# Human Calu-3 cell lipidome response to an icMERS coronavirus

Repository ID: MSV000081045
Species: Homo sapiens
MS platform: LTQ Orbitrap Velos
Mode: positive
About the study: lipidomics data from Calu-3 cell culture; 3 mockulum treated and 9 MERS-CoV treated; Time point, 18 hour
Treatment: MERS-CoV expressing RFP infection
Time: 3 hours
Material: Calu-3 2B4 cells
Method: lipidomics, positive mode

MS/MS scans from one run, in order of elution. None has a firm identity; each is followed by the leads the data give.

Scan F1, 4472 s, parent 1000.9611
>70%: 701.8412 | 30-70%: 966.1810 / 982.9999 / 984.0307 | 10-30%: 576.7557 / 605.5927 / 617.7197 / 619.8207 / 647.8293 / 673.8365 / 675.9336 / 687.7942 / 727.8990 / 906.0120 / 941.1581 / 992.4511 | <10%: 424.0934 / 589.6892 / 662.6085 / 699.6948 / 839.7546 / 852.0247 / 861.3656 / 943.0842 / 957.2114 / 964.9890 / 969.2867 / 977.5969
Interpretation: Tentative composition C65H126NO5+. This scan alone may not settle the call.

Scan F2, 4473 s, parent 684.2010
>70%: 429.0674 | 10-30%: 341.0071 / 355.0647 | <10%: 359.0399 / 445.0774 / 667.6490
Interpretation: Likely siloxane background ion. This scan alone may not settle the call.

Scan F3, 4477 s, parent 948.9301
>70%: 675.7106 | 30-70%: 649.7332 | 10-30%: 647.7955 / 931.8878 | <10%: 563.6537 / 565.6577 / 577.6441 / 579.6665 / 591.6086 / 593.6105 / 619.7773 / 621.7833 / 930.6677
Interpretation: Tentative composition C61H122NO5+. This scan alone may not settle the call.

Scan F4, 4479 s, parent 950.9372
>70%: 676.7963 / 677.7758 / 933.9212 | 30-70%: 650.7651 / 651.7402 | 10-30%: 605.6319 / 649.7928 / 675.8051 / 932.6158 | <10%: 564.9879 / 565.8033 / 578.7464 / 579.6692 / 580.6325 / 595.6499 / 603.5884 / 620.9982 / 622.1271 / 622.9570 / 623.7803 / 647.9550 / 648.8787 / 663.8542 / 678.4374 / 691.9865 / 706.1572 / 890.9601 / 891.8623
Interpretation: Tentative composition C61H122NO5+. The selected precursor is its M+2 isotope peak.

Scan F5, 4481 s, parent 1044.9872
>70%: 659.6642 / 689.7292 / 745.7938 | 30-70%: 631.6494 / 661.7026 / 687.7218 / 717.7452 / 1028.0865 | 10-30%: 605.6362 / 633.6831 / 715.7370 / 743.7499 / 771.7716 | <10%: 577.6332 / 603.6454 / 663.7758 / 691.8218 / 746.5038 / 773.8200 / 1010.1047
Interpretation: Tentative composition C67H130NO6+. This scan alone may not settle the call.

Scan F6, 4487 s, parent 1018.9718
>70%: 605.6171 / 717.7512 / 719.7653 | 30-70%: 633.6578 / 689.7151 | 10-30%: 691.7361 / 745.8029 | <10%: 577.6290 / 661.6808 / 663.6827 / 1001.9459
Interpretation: Tentative composition C65H128NO6+.
Assigned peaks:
  1001.9459 = C65H125O6+ (NH3 lost)
  719.7653 = C49H99O2+
  717.7512 = C49H97O2+
  689.7151 = C47H93O2+
  577.6290 = C40H81O+

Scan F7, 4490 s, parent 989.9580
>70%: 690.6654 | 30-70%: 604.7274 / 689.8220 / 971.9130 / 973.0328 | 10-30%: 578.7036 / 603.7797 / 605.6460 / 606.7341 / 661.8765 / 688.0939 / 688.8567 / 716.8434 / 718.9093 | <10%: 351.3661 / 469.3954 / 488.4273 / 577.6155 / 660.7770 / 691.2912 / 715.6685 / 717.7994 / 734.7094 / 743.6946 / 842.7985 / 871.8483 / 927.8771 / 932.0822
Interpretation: Tentative composition C63H125N2O5+. This ion alone may not settle the call.

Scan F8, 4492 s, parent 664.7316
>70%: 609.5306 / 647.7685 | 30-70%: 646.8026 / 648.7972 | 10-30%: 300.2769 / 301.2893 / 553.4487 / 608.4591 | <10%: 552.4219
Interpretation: Likely inorganic or metal-containing ion.

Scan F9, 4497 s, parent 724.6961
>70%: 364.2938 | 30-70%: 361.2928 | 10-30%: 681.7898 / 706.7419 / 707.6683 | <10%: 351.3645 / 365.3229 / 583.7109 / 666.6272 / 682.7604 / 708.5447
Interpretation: Tentative composition C49H90NO2+. Some main peaks are unassigned, so the spectrum may be mixed.

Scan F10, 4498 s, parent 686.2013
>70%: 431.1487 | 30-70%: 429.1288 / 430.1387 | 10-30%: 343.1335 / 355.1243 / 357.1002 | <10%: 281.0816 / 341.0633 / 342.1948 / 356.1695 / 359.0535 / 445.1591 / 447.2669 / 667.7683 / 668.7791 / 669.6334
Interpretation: Likely siloxane background ion. This scan alone may not settle the call.

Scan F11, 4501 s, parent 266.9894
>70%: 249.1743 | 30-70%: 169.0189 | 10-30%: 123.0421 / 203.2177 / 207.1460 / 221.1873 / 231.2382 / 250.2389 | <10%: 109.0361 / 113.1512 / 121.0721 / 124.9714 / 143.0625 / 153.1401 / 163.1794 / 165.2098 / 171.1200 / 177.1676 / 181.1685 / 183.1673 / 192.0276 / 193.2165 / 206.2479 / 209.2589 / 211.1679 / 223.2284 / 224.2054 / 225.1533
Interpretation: Likely inorganic or metal-containing ion. This scan alone may not settle the call.

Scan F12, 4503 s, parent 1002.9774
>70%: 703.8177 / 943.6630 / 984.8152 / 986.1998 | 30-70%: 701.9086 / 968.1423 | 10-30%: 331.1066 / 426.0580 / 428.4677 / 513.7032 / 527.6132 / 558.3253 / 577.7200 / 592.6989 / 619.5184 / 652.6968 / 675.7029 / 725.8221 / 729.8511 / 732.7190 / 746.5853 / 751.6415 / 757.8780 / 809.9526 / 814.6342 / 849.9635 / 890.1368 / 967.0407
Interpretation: Tentative composition C65H128NO5+. This scan alone may not settle the call.

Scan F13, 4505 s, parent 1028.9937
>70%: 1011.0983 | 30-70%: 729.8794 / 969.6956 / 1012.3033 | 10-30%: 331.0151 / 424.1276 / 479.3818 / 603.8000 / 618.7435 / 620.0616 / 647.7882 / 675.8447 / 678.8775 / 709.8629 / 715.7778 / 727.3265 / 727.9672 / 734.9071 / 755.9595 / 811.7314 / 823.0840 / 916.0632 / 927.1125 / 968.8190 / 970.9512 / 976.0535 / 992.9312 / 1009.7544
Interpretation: Tentative composition C67H130NO5+. This scan alone may not settle the call.

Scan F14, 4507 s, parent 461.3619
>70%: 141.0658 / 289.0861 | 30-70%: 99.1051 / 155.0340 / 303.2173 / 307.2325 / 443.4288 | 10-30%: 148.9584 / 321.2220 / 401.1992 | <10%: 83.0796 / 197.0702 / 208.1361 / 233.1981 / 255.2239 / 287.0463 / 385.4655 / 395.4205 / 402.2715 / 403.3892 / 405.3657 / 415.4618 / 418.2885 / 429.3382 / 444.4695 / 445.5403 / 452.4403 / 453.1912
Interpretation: Tentative composition C29H49O4+. This scan alone may not settle the call. Some main peaks are unassigned, so the spectrum may be mixed.

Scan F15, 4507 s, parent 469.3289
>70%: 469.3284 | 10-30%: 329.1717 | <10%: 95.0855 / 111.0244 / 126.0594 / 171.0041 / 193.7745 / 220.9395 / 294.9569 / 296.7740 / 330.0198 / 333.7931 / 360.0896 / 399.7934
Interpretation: Tentative composition C28H46NaO4+.

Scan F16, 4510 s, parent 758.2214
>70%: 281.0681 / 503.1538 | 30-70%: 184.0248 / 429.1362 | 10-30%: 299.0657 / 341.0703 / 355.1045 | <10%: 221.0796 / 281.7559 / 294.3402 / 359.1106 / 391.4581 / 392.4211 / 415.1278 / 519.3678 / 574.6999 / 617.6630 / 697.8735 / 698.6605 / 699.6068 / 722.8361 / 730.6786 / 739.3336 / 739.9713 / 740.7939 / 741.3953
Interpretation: Likely siloxane background ion. This scan alone may not settle the call.

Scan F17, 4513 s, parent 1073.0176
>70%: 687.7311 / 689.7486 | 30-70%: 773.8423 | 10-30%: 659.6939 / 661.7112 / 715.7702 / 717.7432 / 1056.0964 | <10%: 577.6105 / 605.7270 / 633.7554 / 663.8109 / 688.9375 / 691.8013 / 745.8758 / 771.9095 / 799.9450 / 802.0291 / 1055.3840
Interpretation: Tentative composition C69H134NO6+. This scan alone may not settle the call.

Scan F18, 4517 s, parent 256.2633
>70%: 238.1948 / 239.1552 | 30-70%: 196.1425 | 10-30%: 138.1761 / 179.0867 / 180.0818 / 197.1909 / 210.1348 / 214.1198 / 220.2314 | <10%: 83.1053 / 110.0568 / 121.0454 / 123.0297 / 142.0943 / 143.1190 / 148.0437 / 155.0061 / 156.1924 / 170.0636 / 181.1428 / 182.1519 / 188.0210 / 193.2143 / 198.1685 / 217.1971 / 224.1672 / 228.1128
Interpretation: Tentative composition C16H34NO+. Some main peaks are unassigned, so the spectrum may be mixed.

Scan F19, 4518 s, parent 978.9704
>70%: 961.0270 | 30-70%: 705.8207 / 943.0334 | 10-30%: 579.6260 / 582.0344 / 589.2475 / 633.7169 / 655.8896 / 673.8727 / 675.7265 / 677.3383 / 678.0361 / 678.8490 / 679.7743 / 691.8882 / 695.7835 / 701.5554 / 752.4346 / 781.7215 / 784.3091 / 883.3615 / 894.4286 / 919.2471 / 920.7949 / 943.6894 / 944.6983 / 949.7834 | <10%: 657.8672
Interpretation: Tentative composition C63H126NO5+. The selected precursor is its M+2 isotope peak.
